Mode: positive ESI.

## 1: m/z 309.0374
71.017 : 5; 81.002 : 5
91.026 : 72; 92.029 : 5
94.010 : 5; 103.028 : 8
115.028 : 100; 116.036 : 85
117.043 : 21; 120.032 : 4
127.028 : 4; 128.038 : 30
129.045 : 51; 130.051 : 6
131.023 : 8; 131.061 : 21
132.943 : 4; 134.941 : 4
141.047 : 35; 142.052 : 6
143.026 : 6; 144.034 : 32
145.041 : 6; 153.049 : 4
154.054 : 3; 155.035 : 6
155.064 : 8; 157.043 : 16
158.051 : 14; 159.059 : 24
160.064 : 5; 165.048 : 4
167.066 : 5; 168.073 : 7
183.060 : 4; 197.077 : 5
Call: Formula candidates: C13H13N2O3S2+ (100% of fragment height). The first would be C13H12N2O3S2 as [M+H]+. Assuming C13H13N2O3S2+: peaks explained: 157.043 C6H9N2OS+, 153.049 C7H9N2S+, 145.041 C8H5N2O+, 143.026 C5H7N2OS+, 141.047 C6H9N2S+, 131.061 C8H7N2+, 129.045 C8H5N2+, 116.036 C4H6NO3+, 81.002 CH5O2S+. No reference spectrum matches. Observed at 209 s.

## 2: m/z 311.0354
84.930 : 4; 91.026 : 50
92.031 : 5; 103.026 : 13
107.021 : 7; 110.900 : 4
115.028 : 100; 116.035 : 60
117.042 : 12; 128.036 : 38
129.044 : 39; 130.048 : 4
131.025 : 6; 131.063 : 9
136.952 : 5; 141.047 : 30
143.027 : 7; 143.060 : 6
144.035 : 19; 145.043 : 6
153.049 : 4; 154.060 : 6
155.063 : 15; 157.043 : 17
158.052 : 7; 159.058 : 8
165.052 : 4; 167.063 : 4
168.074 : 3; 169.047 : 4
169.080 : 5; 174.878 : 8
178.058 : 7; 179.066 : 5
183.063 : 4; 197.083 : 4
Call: Formula candidates: C12H11N2O6S+ (94% of fragment height). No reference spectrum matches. Observed at 211 s.

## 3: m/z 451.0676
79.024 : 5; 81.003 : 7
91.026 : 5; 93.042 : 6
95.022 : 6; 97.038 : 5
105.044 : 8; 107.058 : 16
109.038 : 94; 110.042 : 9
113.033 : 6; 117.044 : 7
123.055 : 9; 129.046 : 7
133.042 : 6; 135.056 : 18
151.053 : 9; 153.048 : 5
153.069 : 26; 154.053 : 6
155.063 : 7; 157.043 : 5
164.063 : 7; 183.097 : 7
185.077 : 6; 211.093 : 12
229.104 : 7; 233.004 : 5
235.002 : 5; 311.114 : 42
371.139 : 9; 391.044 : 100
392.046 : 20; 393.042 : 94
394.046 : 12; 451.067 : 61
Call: Precursor loses C2H4O2 to 391.044. Low-mass fragments fit 113.033 C4H5N2O2+. No formula scored well. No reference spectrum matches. Observed at 234 s.

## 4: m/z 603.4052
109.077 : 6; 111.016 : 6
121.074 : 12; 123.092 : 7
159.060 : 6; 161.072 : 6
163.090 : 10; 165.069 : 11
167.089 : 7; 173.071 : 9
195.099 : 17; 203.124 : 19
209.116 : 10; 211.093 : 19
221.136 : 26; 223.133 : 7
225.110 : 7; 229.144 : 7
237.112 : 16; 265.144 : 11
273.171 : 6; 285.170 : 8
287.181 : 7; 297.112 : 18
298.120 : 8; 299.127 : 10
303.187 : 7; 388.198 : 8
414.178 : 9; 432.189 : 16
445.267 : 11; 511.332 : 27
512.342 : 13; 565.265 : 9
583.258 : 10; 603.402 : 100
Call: Precursor loses C3H9NO2 to 512.342. Low-mass fragments fit 123.092 C7H11N2+, 109.077 C6H9N2+. No formula scored well. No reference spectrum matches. Observed at 258 s.

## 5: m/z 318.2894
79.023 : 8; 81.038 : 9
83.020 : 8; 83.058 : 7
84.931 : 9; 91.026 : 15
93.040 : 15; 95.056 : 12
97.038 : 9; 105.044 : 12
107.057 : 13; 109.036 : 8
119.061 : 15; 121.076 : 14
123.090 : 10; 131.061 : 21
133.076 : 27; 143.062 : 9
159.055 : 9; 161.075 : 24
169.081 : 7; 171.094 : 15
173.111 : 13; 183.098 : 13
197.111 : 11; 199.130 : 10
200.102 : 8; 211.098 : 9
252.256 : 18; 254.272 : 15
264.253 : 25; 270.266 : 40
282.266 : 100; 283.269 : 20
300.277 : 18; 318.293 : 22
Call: Precursor loses H2O to 300.277, 2 H2O to 282.266, CH2O2 + H2O to 254.272. No formula scored well. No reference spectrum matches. Observed at 268 s.

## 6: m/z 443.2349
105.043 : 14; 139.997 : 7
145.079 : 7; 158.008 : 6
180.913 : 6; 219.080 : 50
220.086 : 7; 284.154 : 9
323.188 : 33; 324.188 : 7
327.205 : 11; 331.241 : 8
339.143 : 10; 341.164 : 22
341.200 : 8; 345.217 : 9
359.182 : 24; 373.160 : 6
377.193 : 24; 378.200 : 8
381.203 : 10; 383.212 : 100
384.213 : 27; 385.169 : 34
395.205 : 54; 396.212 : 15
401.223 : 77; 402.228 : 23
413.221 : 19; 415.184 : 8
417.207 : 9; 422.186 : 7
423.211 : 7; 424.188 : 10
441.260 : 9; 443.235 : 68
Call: Precursor loses CH2O to 413.221, C2H2O to 401.223, C2H4O2 to 383.212. No formula scored well. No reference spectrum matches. Observed at 317 s.

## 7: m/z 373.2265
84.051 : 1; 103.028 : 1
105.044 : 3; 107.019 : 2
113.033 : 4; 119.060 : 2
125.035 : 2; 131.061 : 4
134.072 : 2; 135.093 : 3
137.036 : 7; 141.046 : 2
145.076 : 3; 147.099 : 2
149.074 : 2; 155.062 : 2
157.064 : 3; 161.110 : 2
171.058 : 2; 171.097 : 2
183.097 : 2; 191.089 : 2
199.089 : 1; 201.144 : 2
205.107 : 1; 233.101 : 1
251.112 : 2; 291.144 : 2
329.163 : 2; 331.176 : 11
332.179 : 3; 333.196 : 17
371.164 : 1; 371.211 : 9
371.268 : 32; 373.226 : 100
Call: Precursor loses C3H6 to 331.176. Low-mass fragments fit 113.033 C4H5N2O2+. No formula scored well. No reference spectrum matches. Observed at 324 s.

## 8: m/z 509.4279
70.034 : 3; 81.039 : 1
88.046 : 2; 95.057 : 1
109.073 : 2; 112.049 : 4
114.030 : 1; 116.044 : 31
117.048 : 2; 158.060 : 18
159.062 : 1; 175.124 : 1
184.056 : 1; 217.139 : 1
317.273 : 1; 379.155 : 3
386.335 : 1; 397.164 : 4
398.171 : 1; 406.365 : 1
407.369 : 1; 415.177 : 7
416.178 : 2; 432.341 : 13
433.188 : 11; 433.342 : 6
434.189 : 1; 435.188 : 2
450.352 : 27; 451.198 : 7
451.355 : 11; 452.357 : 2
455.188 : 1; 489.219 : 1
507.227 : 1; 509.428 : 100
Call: Precursor loses C3H9N to 450.352. Low-mass fragments fit 112.049 C4H6N3O+. No formula scored well. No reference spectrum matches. Observed at 325 s.

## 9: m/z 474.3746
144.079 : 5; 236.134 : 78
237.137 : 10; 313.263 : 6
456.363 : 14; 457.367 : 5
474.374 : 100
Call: Precursor loses H2O to 456.363. Formula candidates: C26H53NO4P+ (81% of fragment height). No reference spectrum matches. Observed at 330 s.

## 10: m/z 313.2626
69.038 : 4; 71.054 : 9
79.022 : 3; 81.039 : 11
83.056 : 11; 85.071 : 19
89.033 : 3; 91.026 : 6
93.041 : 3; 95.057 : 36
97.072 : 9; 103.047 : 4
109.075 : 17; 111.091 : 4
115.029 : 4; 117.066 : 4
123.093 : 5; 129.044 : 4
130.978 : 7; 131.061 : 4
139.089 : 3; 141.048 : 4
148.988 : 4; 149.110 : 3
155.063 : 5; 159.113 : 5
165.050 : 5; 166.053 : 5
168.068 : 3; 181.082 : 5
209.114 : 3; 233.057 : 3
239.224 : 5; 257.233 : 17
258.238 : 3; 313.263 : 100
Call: No formula scored well. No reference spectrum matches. Observed at 332 s.

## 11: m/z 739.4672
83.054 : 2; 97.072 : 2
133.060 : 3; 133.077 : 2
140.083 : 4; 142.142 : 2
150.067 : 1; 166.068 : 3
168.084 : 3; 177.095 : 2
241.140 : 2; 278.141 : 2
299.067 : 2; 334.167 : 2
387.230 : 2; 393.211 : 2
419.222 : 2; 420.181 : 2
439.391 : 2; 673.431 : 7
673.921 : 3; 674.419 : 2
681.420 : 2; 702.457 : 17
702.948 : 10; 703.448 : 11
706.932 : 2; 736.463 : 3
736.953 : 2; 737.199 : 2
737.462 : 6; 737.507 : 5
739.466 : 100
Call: Best ion formula, uncertain: C39H64N4NaO8+. This scan alone may not settle the call. Observed at 357 s.

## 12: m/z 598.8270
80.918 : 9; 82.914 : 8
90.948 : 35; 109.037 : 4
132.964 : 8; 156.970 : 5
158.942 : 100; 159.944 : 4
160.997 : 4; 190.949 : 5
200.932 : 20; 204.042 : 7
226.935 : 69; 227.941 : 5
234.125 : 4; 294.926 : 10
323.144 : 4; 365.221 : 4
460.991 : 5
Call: Likely inorganic or metal-containing ion. Observed at 592 s.

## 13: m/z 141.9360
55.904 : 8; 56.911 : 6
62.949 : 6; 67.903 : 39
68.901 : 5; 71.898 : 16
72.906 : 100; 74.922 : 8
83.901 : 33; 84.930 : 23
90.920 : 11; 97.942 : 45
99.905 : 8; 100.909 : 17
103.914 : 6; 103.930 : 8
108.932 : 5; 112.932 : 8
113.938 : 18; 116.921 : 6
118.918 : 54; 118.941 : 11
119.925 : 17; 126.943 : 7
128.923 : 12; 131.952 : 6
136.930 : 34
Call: Likely inorganic or metal-containing ion. Observed at 751 s.

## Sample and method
Organism or sample type: Cyanobacteria
Instrument: maXis
This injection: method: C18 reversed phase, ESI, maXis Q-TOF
Dataset: Cyanobacteria extracts and fractions - LC-MSMS
Keywords: Cyanobacteria
